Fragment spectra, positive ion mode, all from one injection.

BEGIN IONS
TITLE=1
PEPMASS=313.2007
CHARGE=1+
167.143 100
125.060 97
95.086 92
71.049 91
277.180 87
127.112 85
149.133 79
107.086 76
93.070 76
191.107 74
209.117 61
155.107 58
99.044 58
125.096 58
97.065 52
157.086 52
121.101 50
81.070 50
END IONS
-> Ion C17H29O5+, likely [M+H]+ of C17H28O5; structure open. Estimated probability 0.80. Observed at 2.5 min.
Annotated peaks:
  71.049 = C4H7O+
  81.070 = C6H9+
  93.070 = C7H9+
  95.086 = C7H11+
  97.065 = C6H9O+
  99.044 = C5H7O2+
  107.086 = C8H11+
  125.060 = C7H9O2+ loss of C10H20O3
  127.112 = C8H15O+ loss of C9H14O4
  149.133 = C11H17+ loss of C6H12O5
  155.107 = C9H15O2+ loss of C8H14O3
  157.086 = C8H13O3+ loss of C9H16O2
  167.143 = C11H19O+ loss of C6H10O4
  209.117 = C12H17O3+ loss of C5H12O2
  277.180 = C17H25O3+ loss of 2 H2O

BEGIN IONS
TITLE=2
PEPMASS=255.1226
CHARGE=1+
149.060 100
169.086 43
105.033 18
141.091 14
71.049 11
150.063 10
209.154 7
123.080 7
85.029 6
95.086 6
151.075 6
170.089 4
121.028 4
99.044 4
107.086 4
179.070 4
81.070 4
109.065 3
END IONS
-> [M+H]+ of C13H18O5; best candidate, uncertain: 2-[2-(2-hydroxyethoxy)ethoxy]ethyl benzoate, O=C(OCCOCCOCCO)c1ccccc1. Likely class: Benzene and substituted derivatives. Estimated probability 0.60. Observed at 2.5 min.
Annotated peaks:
  71.049 = C4H7O+ loss of C9H12O4
  85.029 = C4H5O2+ loss of C9H14O3
  95.086 = C7H11+ loss of C6H8O5
  99.044 = C5H7O2+ loss of C8H12O3
  105.033 = C7H5O+ loss of C6H14O4
  121.028 = C7H5O2+ loss of C6H14O3
  141.091 = C8H13O2+ loss of C5H6O3
  149.060 = C9H9O2+ loss of C4H10O3
  151.075 = C9H11O2+ loss of C4H8O3
  169.086 = C9H13O3+ loss of C4H6O2
Chance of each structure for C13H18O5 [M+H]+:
  60% 2-[2-(2-hydroxyethoxy)ethoxy]ethyl benzoate, O=C(OCCOCCOCCO)c1ccccc1
  40% something else

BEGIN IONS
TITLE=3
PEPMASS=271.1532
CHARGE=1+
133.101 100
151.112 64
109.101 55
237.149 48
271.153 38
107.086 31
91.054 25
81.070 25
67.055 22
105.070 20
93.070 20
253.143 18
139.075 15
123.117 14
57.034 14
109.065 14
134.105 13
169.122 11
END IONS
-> Best ion formula, uncertain: C14H23O5+. This scan alone may not settle the call. Estimated probability 0.69. Observed at 2.5 min.
Annotated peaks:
  57.034 = C3H5O+
  67.055 = C5H7+
  81.070 = C6H9+ loss of C8H14O5
  91.054 = C7H7+ loss of C7H16O5
  93.070 = C7H9+ loss of C7H14O5
  105.070 = C8H9+ loss of C6H14O5
  107.086 = C8H11+ loss of C6H12O5
  109.065 = C7H9O+ loss of C7H14O4
  109.101 = C8H13+ loss of C6H10O5
  123.117 = C9H15+ loss of C5H8O5
  139.075 = C8H11O2+ loss of C6H12O3
  151.112 = C10H15O+ loss of C4H8O4
  169.122 = C10H17O2+ loss of C4H6O3
  253.143 = C14H21O4+ loss of H2O
  271.153 = C14H23O5+ precursor

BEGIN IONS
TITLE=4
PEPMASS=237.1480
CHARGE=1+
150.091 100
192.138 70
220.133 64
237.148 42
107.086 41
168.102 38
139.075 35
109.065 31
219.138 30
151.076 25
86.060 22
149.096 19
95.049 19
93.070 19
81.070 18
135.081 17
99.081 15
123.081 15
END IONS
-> Ion C14H21O3+, likely [M+H]+ of C14H20O3; structure open. Estimated probability 0.86. Observed at 2.5 min.
Annotated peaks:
  81.070 = C6H9+ loss of C8H12O3
  93.070 = C7H9+ loss of C7H12O3
  95.049 = C6H7O+ loss of C8H14O2
  99.081 = C6H11O+ loss of C8H10O2
  107.086 = C8H11+ loss of C6H10O3
  109.065 = C7H9O+ loss of C7H12O2
  139.075 = C8H11O2+ loss of C6H10O
  151.076 = C9H11O2+ loss of C5H10O
  219.138 = C14H19O2+ loss of H2O
  237.148 = C14H21O3+ precursor

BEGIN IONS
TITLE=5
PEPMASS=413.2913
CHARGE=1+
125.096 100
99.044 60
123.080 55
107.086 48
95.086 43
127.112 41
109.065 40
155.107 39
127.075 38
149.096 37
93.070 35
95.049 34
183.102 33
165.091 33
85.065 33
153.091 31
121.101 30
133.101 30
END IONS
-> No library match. Formula candidates: C23H41O6+ (score 0.37, explains 100%). By mass alone: 107.086 C8H11+, 95.086 C7H11+, 93.070 C7H9+. Observed at 2.5 min.

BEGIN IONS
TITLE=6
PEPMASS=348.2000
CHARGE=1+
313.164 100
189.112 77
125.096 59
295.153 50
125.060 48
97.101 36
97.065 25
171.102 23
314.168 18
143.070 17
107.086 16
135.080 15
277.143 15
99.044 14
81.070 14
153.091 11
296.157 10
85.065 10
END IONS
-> Best ion formula, uncertain: C16H30NO7+. Observed at 2.6 min.
Annotated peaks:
  81.070 = C6H9+
  85.065 = C5H9O+
  97.065 = C6H9O+
  97.101 = C7H13+
  99.044 = C5H7O2+
  107.086 = C8H11+
  125.060 = C7H9O2+
  143.070 = C7H11O3+
  153.091 = C9H13O2+ loss of C7H17NO5
  171.102 = C9H15O3+ loss of C7H15NO4
  189.112 = C9H17O4+ loss of C7H13NO3
  277.143 = C16H21O4+ loss of H9NO3
  295.153 = C16H23O5+ loss of 2 H2O + NH3
  313.164 = C16H25O6+ loss of H2O + NH3

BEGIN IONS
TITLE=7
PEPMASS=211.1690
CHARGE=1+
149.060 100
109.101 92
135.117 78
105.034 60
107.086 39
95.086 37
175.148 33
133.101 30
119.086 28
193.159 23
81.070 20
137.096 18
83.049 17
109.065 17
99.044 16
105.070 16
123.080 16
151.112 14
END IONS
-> Ion C13H23O2+, likely [M+H]+ of C13H22O2; structure open. Estimated probability 0.98. Observed at 2.6 min.
Annotated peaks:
  81.070 = C6H9+ loss of C7H14O2
  83.049 = C5H7O+ loss of C8H16O
  95.086 = C7H11+ loss of C6H12O2
  99.044 = C5H7O2+ loss of C8H16
  105.070 = C8H9+ loss of C5H14O2
  107.086 = C8H11+ loss of C5H12O2
  109.065 = C7H9O+ loss of C6H14O
  109.101 = C8H13+ loss of C5H10O2
  135.117 = C10H15+ loss of C3H8O2
  137.096 = C9H13O+ loss of C4H10O
  151.112 = C10H15O+ loss of C3H8O
  175.148 = C13H19+ loss of 2 H2O
  193.159 = C13H21O+ loss of H2O

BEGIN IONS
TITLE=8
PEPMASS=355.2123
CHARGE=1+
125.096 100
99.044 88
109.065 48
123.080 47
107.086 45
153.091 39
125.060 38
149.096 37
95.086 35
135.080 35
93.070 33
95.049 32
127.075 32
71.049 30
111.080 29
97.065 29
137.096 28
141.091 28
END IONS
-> Best ion formula, uncertain: C19H31O6+. This scan alone may not settle the call. Estimated probability 0.69. Observed at 2.5 min.
Annotated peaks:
  71.049 = C4H7O+
  93.070 = C7H9+
  95.049 = C6H7O+
  95.086 = C7H11+
  97.065 = C6H9O+
  99.044 = C5H7O2+
  107.086 = C8H11+
  109.065 = C7H9O+
  111.080 = C7H11O+
  125.060 = C7H9O2+
  127.075 = C7H11O2+
  137.096 = C9H13O+
  141.091 = C8H13O2+
  153.091 = C9H13O2+

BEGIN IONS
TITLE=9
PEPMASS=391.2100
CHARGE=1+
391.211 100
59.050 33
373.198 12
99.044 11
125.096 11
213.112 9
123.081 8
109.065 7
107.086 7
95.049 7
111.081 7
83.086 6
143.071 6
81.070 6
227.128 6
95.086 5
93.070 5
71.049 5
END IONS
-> Best ion formula, uncertain: C22H31O6+. This scan alone may not settle the call. Estimated probability 0.72. Observed at 2.6 min.
Annotated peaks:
  59.050 = C3H7O+
  71.049 = C4H7O+
  81.070 = C6H9+
  83.086 = C6H11+
  93.070 = C7H9+
  95.049 = C6H7O+
  95.086 = C7H11+
  99.044 = C5H7O2+
  107.086 = C8H11+
  109.065 = C7H9O+
  111.081 = C7H11O+
  143.071 = C7H11O3+
  213.112 = C11H17O4+ loss of C11H14O2
  227.128 = C12H19O4+ loss of C10H12O2
  391.211 = C22H31O6+ precursor

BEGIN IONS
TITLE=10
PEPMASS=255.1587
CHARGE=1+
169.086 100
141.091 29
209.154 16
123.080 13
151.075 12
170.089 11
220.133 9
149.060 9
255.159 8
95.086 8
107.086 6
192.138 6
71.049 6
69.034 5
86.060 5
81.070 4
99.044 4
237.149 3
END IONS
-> Ion C14H23O4+, likely [M+H]+ of C14H22O4; structure open. Estimated probability 0.89. Observed at 2.5 min.
Annotated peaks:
  69.034 = C4H5O+ loss of C10H18O3
  71.049 = C4H7O+ loss of C10H16O3
  81.070 = C6H9+ loss of C8H14O4
  95.086 = C7H11+ loss of C7H12O4
  107.086 = C8H11+ loss of C6H12O4
  141.091 = C8H13O2+ loss of C6H10O2
  151.075 = C9H11O2+ loss of C5H12O2
  169.086 = C9H13O3+ loss of C5H10O
  209.154 = C13H21O2+ loss of CH2O2
  255.159 = C14H23O4+ precursor

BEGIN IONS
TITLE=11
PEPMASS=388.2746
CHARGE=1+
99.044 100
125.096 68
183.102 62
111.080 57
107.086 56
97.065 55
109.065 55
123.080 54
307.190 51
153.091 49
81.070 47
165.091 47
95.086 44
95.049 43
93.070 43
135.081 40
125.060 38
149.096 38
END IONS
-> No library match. No formula scored well. By mass alone: 107.086 C8H11+, 95.086 C7H11+, 93.070 C7H9+, 81.070 C6H9+. Observed at 2.5 min.

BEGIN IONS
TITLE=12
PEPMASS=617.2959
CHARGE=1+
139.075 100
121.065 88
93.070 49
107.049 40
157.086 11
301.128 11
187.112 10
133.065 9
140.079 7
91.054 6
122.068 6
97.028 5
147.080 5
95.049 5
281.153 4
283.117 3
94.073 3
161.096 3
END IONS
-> Best ion formula, uncertain: C33H45O11+. Estimated probability 0.79. Observed at 2.6 min.
Annotated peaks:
  91.054 = C7H7+
  93.070 = C7H9+
  95.049 = C6H7O+
  97.028 = C5H5O2+
  107.049 = C7H7O+
  121.065 = C8H9O+
  133.065 = C9H9O+
  139.075 = C8H11O2+
  147.080 = C10H11O+
  157.086 = C8H13O3+
  187.112 = C13H15O+
  281.153 = C19H21O2+
  301.128 = C14H21O7+

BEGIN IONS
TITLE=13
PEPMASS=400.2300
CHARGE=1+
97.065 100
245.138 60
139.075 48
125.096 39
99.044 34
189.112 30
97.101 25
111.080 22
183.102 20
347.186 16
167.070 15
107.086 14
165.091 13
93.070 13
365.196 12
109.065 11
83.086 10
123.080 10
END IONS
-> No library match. Formula candidates: C20H34NO7+ (score 0.24, explains 100%). By mass alone: 107.086 C8H11+, 97.101 C7H13+, 93.070 C7H9+, 83.086 C6H11+. Observed at 2.5 min.

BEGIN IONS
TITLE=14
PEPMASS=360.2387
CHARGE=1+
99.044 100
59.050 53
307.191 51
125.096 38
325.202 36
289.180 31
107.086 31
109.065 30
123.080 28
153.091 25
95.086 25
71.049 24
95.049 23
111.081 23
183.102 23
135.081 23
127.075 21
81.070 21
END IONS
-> Ion C18H34NO6+, likely [M+NH4]+ of C18H30O6; structure open. Estimated probability 0.81. Observed at 2.4 min.
Annotated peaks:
  59.050 = C3H7O+
  71.049 = C4H7O+
  81.070 = C6H9+
  95.049 = C6H7O+
  95.086 = C7H11+
  99.044 = C5H7O2+
  107.086 = C8H11+
  109.065 = C7H9O+
  111.081 = C7H11O+
  127.075 = C7H11O2+
  153.091 = C9H13O2+
  183.102 = C10H15O3+ loss of C8H19NO3
  289.180 = C18H25O3+ loss of H9NO3
  307.191 = C18H27O4+ loss of 2 H2O + NH3
  325.202 = C18H29O5+ loss of H2O + NH3

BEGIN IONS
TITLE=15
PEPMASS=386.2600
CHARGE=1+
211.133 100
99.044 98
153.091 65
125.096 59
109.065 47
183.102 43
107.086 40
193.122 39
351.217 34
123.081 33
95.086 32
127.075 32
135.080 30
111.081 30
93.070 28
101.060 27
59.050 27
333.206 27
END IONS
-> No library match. No formula scored well. By mass alone: 107.086 C8H11+, 95.086 C7H11+, 93.070 C7H9+, 59.050 C3H7O+. Observed at 2.6 min.

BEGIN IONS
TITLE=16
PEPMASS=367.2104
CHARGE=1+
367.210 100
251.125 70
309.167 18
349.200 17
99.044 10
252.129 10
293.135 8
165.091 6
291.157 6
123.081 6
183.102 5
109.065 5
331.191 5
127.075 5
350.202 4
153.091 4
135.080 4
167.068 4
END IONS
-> Probably not a sample metabolite as such: magnesium adduct ion, MgC16H36O5Cl+. Estimated probability 0.67. Observed at 2.4 min.

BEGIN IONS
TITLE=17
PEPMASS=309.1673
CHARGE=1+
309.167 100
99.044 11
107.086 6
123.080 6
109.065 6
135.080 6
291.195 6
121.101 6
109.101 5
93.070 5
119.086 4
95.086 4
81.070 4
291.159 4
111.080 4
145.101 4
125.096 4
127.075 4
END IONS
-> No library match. Formula candidates: C12H25N2O7+ (score 0.10, explains 90%). By mass alone: 145.101 C11H13+, 119.086 C9H11+, 109.101 C8H13+, 107.086 C8H11+, 95.086 C7H11+, 93.070 C7H9+, 81.070 C6H9+. Observed at 2.6 min.

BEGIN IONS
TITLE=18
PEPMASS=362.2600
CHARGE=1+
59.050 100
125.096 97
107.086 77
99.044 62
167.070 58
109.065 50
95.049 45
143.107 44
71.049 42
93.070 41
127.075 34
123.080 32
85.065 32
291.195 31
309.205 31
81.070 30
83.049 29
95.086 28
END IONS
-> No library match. No formula scored well. By mass alone: 107.086 C8H11+, 95.086 C7H11+, 93.070 C7H9+, 81.070 C6H9+, 59.050 C3H7O+. Observed at 2.4 min.

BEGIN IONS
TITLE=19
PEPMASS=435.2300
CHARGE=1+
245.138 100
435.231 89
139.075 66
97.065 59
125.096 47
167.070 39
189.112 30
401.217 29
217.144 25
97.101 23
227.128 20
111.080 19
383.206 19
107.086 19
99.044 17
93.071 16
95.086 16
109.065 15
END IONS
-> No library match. No formula scored well. By mass alone: 107.086 C8H11+, 97.101 C7H13+, 95.086 C7H11+, 93.071 C7H9+. Observed at 2.5 min.

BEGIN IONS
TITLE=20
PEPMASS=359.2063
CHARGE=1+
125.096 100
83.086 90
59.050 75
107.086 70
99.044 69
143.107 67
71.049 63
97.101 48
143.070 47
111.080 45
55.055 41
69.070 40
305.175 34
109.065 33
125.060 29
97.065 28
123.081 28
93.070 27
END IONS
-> Ion C18H31O7+, likely [M+H]+ of C18H30O7; structure open. Estimated probability 0.79. Observed at 2.6 min.
Annotated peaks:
  55.055 = C4H7+
  59.050 = C3H7O+
  69.070 = C5H9+
  71.049 = C4H7O+
  83.086 = C6H11+
  93.070 = C7H9+
  97.065 = C6H9O+
  97.101 = C7H13+
  99.044 = C5H7O2+
  107.086 = C8H11+
  109.065 = C7H9O+
  111.080 = C7H11O+
  125.060 = C7H9O2+
  143.070 = C7H11O3+
  143.107 = C8H15O2+
  305.175 = C18H25O4+ loss of 3 H2O

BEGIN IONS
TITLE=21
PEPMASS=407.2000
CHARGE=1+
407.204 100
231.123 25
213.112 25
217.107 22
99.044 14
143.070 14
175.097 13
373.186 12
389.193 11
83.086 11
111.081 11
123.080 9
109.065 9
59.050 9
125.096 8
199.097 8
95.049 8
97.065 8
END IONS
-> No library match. Formula candidates: C17H31N2O9+ (score 0.19, explains 95%). By mass alone: 83.086 C6H11+, 59.050 C3H7O+. Observed at 2.5 min.

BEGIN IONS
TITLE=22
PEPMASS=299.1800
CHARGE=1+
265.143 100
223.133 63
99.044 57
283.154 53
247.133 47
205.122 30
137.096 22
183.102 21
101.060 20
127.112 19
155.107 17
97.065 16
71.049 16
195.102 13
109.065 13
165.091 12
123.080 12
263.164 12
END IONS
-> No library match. No formula scored well. Observed at 2.4 min.

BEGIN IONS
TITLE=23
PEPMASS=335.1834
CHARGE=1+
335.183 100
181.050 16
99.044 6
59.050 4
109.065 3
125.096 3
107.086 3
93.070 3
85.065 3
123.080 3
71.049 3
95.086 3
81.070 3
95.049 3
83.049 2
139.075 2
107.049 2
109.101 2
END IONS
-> Ion C17H28NaO5+, likely [M+Na]+ of C17H28O5; structure open. This scan alone may not settle the call. Estimated probability 0.90. Observed at 2.5 min.
Annotated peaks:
  59.050 = C3H7O+
  71.049 = C4H7O+
  81.070 = C6H9+
  83.049 = C5H7O+
  85.065 = C5H9O+
  93.070 = C7H9+
  95.049 = C6H7O+
  95.086 = C7H11+
  99.044 = C5H7O2+
  107.049 = C7H7O+
  107.086 = C8H11+
  109.065 = C7H9O+
  109.101 = C8H13+
  139.075 = C8H11O2+ loss of C9H17NaO3
  181.050 = C9H9O4+ loss of C8H19NaO
  335.183 = C17H28NaO5+ precursor

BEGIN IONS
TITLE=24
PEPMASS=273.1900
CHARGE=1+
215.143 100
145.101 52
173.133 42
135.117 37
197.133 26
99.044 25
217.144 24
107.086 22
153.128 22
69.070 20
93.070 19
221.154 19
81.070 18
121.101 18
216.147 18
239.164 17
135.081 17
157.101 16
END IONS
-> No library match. No formula scored well. By mass alone: 81.070 C6H9+, 69.070 C5H9+. Observed at 2.6 min.

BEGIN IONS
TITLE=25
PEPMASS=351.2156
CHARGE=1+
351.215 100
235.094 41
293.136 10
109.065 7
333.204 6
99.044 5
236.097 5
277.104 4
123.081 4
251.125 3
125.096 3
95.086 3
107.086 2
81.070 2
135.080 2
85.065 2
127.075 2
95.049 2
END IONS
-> Best ion formula, uncertain: C18H32NaO5+. Estimated probability 0.61. Observed at 2.5 min.
Annotated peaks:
  81.070 = C6H9+
  85.065 = C5H9O+
  95.049 = C6H7O+
  95.086 = C7H11+
  99.044 = C5H7O2+
  107.086 = C8H11+
  109.065 = C7H9O+
  127.075 = C7H11O2+
  235.094 = C11H16NaO4+ loss of C7H16O
  251.125 = C12H20NaO4+ loss of C6H12O
  293.136 = C14H22NaO5+ loss of C4H10
  333.204 = C18H30NaO4+ loss of H2O
  351.215 = C18H32NaO5+ precursor

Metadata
Organism or sample type: Homo sapiens
Mass spectrometer: Q Exactive
Sample metadata: method: C18 reverse phase, positive ESI, Q Exactive; material: oral cavity swab; time: day 7; extract: ethanol-water (9:1)
Keywords: SEED, untargeted metabolomics, fecal
